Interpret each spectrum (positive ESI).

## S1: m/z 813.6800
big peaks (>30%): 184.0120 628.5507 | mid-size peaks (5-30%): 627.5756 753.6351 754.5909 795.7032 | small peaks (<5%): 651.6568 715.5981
Ion formula probably C47H94N2O6P+. A better scan would help confirm this. RT = 56.8 min

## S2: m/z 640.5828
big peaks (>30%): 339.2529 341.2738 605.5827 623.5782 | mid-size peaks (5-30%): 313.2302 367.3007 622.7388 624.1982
Composition C39H78NO5+; not identified further. A better scan would help confirm this. RT = 57.0 min

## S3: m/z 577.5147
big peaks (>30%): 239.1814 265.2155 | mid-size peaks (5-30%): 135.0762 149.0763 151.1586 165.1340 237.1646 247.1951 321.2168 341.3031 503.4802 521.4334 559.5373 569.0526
Ion formula probably C37H69O4+. RT = 57.0 min

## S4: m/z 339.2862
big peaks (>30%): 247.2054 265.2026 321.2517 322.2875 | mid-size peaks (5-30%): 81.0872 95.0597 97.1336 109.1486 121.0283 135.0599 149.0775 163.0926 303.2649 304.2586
Composition C21H39O3+; not identified further. A better scan would help confirm this. Much of the strong signal is not assigned to this ion. RT = 57.1 min

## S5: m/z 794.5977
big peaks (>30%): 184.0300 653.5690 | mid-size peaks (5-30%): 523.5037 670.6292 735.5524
Ion formula probably C46H85NO7P+. A better scan would help confirm this. RT = 57.2 min.
Peak assignments: 523.5037: C34H67O3+ | 735.5524: C43H78NO6P+•

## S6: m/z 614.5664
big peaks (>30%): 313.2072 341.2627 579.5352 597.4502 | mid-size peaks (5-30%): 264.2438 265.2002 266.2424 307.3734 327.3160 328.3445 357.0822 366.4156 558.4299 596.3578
Ion formula probably C37H76NO5+. RT = 57.3 min

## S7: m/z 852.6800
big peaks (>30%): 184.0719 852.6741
Ion C50H95NO7P+, likely [M+H]+ of C50H94NO7P; structure open. A better scan would help confirm this. RT = 57.3 min.
Peak assignments: 184.0719: C5H15NO4P+ | 852.6741: C50H95NO7P+ (precursor)

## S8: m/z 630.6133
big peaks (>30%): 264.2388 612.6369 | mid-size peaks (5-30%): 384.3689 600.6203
Ion formula probably C42H80NO2+. A better scan would help confirm this. Much of the strong signal is not assigned to this ion. RT = 57.3 min

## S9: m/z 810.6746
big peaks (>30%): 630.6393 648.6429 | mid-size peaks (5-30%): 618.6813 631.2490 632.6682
Composition C48H92NO8+; not identified further. A better scan would help confirm this. RT = 57.4 min

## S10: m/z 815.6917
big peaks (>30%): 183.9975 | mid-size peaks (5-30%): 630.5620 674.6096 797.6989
Ion formula probably C47H96N2O6P+. A better scan would help confirm this. Much of the strong signal is not assigned to this ion. RT = 57.5 min

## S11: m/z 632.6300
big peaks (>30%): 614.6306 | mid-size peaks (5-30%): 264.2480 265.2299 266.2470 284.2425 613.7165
Ion formula probably C42H82NO2+. A better scan would help confirm this. Much of the strong signal is not assigned to this ion. RT = 57.5 min

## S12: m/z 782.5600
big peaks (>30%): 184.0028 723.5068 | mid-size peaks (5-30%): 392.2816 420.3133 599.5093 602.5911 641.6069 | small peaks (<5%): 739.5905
Ion formula probably C42H82NNaO8P+. A better scan would help confirm this. Much of the strong signal is not assigned to this ion. RT = 57.6 min

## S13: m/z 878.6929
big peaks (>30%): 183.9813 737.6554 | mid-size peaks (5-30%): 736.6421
Ion formula probably C52H97NO7P+. A better scan would help confirm this. RT = 57.9 min

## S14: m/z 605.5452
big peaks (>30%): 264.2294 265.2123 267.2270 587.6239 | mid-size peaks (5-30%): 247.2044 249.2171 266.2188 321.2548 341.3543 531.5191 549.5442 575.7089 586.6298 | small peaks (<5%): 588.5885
Composition C39H73O4+; not identified further. A better scan would help confirm this. Much of the strong signal is not assigned to this ion. RT = 57.9 min

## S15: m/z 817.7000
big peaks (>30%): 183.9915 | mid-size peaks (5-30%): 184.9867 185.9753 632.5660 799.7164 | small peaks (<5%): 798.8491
Ion formula probably C47H96N2O6P+. What was isolated is the M+2 isotope of that ion. RT = 58.0 min

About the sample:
Sample origin: Homo sapiens
Mass spectrometer: LTQ Orbitrap Velos
Preparation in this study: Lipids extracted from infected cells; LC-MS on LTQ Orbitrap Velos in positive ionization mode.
Strain: 2B4
Time: 12 h post-infection
Treatment: mock infection
Material: cells
Dose: MOI 5
Method: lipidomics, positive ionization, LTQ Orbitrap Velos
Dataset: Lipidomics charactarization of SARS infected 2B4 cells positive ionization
